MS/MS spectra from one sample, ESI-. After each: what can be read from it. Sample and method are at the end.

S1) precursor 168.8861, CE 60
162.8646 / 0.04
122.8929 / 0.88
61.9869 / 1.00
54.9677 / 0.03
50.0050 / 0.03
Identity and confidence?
Likely inorganic or metal-containing ion. This scan alone may not settle the call. (p = 0.77). RT 312 s.

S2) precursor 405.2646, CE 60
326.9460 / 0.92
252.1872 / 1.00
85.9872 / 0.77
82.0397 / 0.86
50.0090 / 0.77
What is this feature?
Ion formula probably C24H37O5-. Much of the strong signal is not assigned to this ion. RT 311 s.

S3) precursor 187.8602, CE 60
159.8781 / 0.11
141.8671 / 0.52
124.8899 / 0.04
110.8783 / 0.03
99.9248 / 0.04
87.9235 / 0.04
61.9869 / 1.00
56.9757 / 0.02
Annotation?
Likely inorganic or metal-containing ion. (p = 0.80). RT 301 s.

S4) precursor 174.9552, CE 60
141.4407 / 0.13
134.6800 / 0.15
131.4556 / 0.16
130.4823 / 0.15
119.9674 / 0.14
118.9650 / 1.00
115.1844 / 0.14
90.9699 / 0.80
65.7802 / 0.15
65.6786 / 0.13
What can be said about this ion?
Likely inorganic or metal-containing ion. This scan alone may not settle the call. (p = 0.78). RT 307 s.

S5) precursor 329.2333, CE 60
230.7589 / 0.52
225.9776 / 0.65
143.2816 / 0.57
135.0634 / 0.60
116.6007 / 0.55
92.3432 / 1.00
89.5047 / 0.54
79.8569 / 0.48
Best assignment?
Ion formula probably C18H33O5-. Much of the strong signal is not assigned to this ion. RT 316 s.

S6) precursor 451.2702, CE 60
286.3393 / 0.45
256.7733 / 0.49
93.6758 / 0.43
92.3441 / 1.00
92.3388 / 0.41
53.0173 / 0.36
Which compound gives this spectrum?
Ion formula probably C25H39O7-. This ion alone may not settle the call. Much of the strong signal is not assigned to this ion. RT 307 s.

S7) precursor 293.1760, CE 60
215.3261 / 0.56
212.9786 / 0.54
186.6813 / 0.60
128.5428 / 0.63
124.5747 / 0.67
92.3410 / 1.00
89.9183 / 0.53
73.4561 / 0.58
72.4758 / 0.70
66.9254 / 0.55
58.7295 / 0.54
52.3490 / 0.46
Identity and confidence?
Ion formula probably C17H25O4-. Much of the strong signal is not assigned to this ion. RT 305 s.

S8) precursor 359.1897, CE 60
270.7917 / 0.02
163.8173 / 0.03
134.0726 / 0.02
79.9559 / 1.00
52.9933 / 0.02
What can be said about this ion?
Ion formula probably C18H31O5S-. This ion alone may not settle the call. RT 305 s.

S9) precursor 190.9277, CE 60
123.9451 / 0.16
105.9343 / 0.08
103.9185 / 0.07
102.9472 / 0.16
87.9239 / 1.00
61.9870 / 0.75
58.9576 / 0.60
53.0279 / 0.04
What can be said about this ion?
Likely inorganic or metal-containing ion. (p = 0.80). RT 311 s.

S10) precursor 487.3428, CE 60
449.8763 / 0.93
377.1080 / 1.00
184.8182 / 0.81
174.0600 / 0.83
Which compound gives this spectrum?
Ion formula probably C30H47O5-. Much of the strong signal is not assigned to this ion. RT 300 s.

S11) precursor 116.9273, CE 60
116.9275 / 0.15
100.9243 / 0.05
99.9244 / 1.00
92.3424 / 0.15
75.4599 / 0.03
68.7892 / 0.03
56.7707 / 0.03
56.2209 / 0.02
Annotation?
Likely inorganic or metal-containing ion. This scan alone may not settle the call. (p = 0.78). RT 311 s.

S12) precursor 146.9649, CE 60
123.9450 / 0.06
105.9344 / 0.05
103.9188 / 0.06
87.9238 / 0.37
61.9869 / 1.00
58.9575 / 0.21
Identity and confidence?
Likely inorganic or metal-containing ion. (p = 0.80) The spectrum may be mixed. RT 309 s.

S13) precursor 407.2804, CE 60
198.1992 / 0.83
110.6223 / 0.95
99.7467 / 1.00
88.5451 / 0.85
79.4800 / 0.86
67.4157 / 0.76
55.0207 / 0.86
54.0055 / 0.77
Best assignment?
Ion formula probably C24H39O5-. Much of the strong signal is not assigned to this ion. RT 303 s.

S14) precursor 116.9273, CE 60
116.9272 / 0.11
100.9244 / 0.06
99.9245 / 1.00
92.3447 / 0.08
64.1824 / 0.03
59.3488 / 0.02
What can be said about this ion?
Likely inorganic or metal-containing ion. This scan alone may not settle the call. (p = 0.78). RT 298 s.

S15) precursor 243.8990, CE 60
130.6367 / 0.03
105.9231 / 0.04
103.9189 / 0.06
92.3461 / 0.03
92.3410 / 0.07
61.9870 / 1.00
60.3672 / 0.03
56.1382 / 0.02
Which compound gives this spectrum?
Likely inorganic or metal-containing ion. (p = 0.80). RT 307 s.

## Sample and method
Organism or sample type: Rattus norvegicus
Mass spectrometer: Thermo Q Exactive Orbitrap
Preparation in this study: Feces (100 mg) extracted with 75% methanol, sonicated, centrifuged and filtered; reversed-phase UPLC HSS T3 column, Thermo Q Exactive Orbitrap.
Material: feces
Treatment: normal saline (control)
Health: healthy control
Sample metadata: duration: 2 weeks; concentration: 0.90%
Study: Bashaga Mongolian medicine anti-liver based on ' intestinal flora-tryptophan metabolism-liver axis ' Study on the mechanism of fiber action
